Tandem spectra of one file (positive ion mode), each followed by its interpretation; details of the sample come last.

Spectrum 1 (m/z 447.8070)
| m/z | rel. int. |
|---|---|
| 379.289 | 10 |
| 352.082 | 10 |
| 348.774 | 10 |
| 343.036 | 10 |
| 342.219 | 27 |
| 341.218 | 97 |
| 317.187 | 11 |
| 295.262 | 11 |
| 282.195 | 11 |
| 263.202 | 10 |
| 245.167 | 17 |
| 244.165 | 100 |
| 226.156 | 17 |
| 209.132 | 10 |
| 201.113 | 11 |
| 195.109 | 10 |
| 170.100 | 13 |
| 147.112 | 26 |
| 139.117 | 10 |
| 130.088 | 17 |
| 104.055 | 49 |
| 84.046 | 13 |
Fragments with one fitting formula: 130.088 C6H12NO2+, 84.046 C4H6NO+. No confident formula. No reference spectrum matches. It comes off at 406 s.

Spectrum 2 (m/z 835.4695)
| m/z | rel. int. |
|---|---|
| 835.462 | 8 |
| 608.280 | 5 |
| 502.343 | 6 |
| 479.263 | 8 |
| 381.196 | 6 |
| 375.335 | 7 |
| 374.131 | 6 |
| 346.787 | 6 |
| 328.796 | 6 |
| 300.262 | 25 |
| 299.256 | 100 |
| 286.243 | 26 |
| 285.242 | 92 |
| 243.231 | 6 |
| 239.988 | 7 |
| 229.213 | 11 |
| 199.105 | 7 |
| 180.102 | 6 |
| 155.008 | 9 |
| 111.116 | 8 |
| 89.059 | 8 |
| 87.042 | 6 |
Fragments with one fitting formula: 111.116 C8H15+, 89.059 C4H9O2+, 87.042 C4H7O2+. No confident formula. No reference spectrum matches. It comes off at 538 s.

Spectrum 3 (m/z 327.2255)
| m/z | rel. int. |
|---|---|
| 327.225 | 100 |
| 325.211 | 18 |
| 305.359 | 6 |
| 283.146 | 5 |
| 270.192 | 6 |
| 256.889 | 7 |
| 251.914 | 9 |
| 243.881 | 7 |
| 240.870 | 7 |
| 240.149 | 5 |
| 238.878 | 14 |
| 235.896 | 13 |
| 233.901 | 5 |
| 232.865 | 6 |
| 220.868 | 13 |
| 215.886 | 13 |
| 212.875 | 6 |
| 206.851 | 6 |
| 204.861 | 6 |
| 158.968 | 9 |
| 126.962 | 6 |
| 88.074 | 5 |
Fragments with one fitting formula: 88.074 C4H10NO+. No confident formula. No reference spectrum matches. It comes off at 829 s.

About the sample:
Source given for the study: environmental samples
Acquired on: maXis
Preparation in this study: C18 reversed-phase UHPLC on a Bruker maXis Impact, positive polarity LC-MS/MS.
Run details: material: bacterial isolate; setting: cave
Title: Cave Bacteria Metabolic Profiling
